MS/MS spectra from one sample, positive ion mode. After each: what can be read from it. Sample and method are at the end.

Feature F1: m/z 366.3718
STRONG [10-100%]: 366.3721 [C24H48NO+ (precursor)] / 349.3451 [C24H45O+ (loss of NH3)] / 97.1008 [C7H13+] / 83.0855 [C6H11+] / 95.0854 [C7H11+] / 114.0912 [C6H12NO+] / 100.0753 [C5H10NO+]
WEAK [0-10%]: 111.0797 [C7H11O+] / 111.1168 [C8H15+] / 135.1163 [C10H15+]
Annotation: Likely formula C24H47NO ([M+H]+, ion C24H48NO+). Class: Fatty Acyls. Estimated probability 0.92. RT 19.2 min.

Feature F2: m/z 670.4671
STRONG [10-100%]: 119.0852 [C9H11+] / 653.4398 [C40H61O7+ (loss of NH3)] / 654.4420
WEAK [0-10%]: 120.0887 / 135.0803 / 129.0543 / 91.0539 / 111.0436 / 133.0642
Annotation: Best ion formula, uncertain: C40H64NO7+. Estimated probability 0.77. RT 19.5 min.

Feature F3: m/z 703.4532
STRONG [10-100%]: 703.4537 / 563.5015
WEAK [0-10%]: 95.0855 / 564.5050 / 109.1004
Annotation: Best ion formula, uncertain: C42H64NaO7+. Another ion of the same compound would help confirm this. RT 20.0 min.

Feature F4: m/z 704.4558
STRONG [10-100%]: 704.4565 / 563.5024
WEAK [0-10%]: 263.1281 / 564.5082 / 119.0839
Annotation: Best ion formula, uncertain: C42H64NaO7+. What was isolated is the M+1 isotope of that ion. RT 20.2 min.

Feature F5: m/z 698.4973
STRONG [10-100%]: 119.0852 [C9H11+] / 681.4711 [C42H65O7+ (loss of NH3)] / 682.4747
WEAK [0-10%]: 120.0887 / 129.0543 [C6H9O3+] / 135.0802 / 111.0436 / 91.0541 / 133.0646 / 683.4786
Annotation: Likely formula C42H64O7 ([M+NH4]+, ion C42H68NO7+). Estimated probability 0.72. RT 20.3 min.
Chance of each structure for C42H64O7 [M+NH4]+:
  0.33 CCCCCCCCCCCCCCCCCC(=O)OCC(O)C1OC(c2ccc(C)c(C)c2)OC2COC(c3ccc(C)c(C)c3)OC21
  0.67 something else

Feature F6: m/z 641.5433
STRONG [10-100%]: 115.0864 [C5H11N2O+] / 641.5460 [C37H73N2O6+ (precursor)] / 116.0703 [C5H10NO2+] / 70.0650 [C4H8N+] / 352.2844 [C21H38NO3+]
WEAK [0-10%]: 133.0970 [C5H13N2O2+] / 116.0886 / 351.3011 / 159.0766 [C6H11N2O3+] / 333.2904 [C21H37N2O+]
Annotation: Likely formula C37H72N2O6 ([M+H]+, ion C37H73N2O6+). Class: Carboxylic acids and derivatives. Estimated probability 0.84. RT 20.9 min.

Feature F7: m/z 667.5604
STRONG [10-100%]: 115.0865 [C5H11N2O+] / 667.5621 [C39H75N2O6+ (precursor)] / 70.0649 [C4H8N+] / 116.0706 [C5H10NO2+] / 665.5828 / 352.2888
WEAK [0-10%]: 133.0972 [C5H13N2O2+] / 351.3029 / 116.0899 / 159.0763 [C6H11N2O3+]
Annotation: Likely formula C39H74N2O6 ([M+H]+, ion C39H75N2O6+). Class: Carboxylic acids and derivatives. Estimated probability 0.87. RT 22.0 min.
Chance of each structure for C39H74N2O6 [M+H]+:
  0.11 CCCCCCC=CCCCCCCCC(O)CC(=O)OC(CCCCCCCCCCCCC)CC(=O)NC(CCCN)C(=O)O (in silico)
  0.89 something else

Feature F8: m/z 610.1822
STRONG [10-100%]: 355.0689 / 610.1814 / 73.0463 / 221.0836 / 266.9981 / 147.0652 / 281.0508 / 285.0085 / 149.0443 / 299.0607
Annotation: Fragments with one fitting formula: 149.0443 C5H9O5+, 147.0652 C6H11O4+. No confident formula. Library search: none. RT 22.5 min.

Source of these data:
Organism: Burkholderia
MS platform: impact
This injection: medium: LB; time: 48 h; strain: Burkholderia multivorans CF-2; extract: ethyl acetate
Dataset: Burkholderia trimethoprim LB
Keywords: Burkholderia, Trimethoprim
